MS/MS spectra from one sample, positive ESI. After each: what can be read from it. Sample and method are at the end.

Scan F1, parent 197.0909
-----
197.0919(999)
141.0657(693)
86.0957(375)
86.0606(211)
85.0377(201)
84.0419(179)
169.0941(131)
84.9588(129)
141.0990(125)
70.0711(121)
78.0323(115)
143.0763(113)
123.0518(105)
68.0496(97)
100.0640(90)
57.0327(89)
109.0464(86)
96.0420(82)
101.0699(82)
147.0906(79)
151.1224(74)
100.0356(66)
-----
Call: Tentative composition C9H13N2O3+. It comes off at 51 s.

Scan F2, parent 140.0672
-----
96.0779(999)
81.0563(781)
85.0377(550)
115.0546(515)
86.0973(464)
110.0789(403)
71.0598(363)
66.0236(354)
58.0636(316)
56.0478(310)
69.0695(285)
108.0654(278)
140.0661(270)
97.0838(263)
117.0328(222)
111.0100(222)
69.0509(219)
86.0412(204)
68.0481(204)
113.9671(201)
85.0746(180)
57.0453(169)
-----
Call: Tentative composition C5H11NNaO2+. A better scan would help confirm this. Much of the strong signal is not assigned to this ion. It comes off at 51 s.

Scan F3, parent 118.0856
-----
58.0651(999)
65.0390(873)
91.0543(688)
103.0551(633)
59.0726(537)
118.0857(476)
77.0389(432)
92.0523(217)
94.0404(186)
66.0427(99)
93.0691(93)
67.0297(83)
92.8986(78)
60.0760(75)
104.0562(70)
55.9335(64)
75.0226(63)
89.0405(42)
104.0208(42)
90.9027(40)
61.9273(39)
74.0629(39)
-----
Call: Tentative composition C5H12NO2+. It comes off at 52 s.
Annotated peaks: 58.0651 C3H8N+ loss of C2H4O2; 65.0390 C5H5+ loss of 2 H2O + NH3; 118.0857 C5H12NO2+ (precursor)

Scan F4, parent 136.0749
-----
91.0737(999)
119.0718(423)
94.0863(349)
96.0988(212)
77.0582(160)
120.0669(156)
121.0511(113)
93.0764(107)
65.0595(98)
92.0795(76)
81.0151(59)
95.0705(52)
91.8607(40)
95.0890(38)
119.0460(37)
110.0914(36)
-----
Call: Tentative composition C8H10NO+. A better scan would help confirm this. Much of the strong signal is not assigned to this ion. It comes off at 54 s.

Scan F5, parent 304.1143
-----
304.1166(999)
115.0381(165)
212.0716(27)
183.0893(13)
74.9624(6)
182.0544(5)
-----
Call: Tentative composition C14H19NNaO5+. A better scan would help confirm this. It comes off at 58 s.
Annotated peaks: 115.0381 C5H7O3+; 212.0716 C13H10NO2+ loss of CH9NaO3; 304.1166 C14H19NNaO5+ (precursor)

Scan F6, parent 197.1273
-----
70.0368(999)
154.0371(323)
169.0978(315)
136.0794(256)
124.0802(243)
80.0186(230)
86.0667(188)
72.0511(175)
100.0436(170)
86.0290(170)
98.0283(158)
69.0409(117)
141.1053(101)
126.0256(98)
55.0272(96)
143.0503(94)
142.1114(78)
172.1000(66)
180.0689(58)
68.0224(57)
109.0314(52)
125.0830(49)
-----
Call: The ion is C10H17N2O2+. A better scan would help confirm this. Much of the strong signal is not assigned to this ion. It comes off at 60 s.

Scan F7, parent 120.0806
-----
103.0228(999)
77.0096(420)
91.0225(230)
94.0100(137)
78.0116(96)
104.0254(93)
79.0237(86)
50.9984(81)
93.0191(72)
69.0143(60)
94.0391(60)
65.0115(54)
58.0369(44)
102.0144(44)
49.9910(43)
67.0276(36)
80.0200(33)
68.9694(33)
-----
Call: Tentative composition C8H10N+. Much of the strong signal is not assigned to this ion. It comes off at 67 s.

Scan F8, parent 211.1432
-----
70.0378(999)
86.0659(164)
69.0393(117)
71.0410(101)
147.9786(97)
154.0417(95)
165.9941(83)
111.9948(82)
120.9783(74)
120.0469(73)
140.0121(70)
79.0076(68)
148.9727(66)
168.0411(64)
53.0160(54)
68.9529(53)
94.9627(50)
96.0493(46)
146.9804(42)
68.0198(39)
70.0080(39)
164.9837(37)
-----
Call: The ion is C11H19N2O2+. A better scan would help confirm this. Much of the strong signal is not assigned to this ion. It comes off at 67 s.

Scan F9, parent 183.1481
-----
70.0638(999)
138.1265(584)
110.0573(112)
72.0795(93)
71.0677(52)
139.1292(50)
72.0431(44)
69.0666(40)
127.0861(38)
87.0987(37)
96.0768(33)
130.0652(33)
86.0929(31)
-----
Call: Tentative composition C10H19N2O+. It comes off at 71 s.
Annotated peaks: 70.0638 C4H8N+; 72.0431 C3H6NO+; 72.0795 C4H10N+; 138.1265 C9H16N+ loss of CH3NO
Structure candidates for C10H18N2O [M+H]+, most likely first: 0.12 CC(C)CC1NC(=O)C2CCCN12 (in silico); 0.88 not listed

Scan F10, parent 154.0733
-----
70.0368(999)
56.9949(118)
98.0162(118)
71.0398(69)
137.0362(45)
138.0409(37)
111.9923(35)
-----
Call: Tentative composition C5H8N5O+. A better scan would help confirm this. Much of the strong signal is not assigned to this ion. It comes off at 77 s.

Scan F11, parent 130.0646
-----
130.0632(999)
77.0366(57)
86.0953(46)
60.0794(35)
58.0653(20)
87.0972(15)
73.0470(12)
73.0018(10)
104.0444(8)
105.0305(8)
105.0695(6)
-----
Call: Tentative composition C9H8N+. It comes off at 79 s.

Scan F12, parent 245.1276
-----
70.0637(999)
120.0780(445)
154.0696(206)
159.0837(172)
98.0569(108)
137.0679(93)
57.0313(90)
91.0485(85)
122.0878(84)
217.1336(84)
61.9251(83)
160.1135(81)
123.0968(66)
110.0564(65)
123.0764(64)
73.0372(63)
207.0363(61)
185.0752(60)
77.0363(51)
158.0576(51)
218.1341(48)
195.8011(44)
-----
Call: [M+H]+ of C14H16N2O2; a weak lead is cyclo(L-Phe-D-Pro), O=C1NC(Cc2ccccc2)C(=O)N2CCCC12 or something close to it. Class: Carboxylic acids and derivatives. It comes off at 79 s.
Annotated peaks: 70.0637 C4H8N+; 91.0485 C2H7N2O2+; 217.1336 C13H17N2O+ loss of CO
Structure candidates for C14H16N2O2 [M+H]+, most likely first: 0.58 cyclo(L-Phe-D-Pro), O=C1NC(Cc2ccccc2)C(=O)N2CCCC12; 0.42 not listed

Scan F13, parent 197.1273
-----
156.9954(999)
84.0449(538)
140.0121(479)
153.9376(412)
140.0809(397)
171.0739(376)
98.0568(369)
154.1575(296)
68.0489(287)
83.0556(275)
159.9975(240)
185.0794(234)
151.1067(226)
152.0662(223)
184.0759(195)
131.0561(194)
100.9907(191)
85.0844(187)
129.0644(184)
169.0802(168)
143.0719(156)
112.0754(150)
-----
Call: Precursor loses C5H8 to 129.0644. Low-mass fragments fit 84.0449 C4H6NO+. Possible markers: 84.0449 (glutamate or glutamine fragment). It comes off at 81 s.

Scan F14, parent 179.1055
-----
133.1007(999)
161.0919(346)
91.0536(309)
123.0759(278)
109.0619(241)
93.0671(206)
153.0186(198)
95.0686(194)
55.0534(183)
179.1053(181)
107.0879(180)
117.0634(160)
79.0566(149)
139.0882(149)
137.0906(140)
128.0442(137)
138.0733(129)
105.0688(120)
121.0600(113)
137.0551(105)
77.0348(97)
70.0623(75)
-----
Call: Likely formula C11H14O2 ([M+H]+, ion C11H15O2+). Much of the strong signal is not assigned to this ion. It comes off at 83 s.

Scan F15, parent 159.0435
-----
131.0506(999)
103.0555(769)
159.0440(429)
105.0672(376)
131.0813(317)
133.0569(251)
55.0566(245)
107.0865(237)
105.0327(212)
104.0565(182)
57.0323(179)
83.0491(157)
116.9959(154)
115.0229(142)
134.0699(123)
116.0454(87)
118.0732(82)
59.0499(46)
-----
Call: The ion is C10H7O2+. A better scan would help confirm this. It comes off at 87 s.

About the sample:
Sample origin: Antarctic bacteria
Mass spectrometer: Agilent QTOF
Study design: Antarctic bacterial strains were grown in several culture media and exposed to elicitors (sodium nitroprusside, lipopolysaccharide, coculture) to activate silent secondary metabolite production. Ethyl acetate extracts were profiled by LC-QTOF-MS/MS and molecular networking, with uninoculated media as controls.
Run details: treatment: sodium nitroprusside (SNP)
Dataset: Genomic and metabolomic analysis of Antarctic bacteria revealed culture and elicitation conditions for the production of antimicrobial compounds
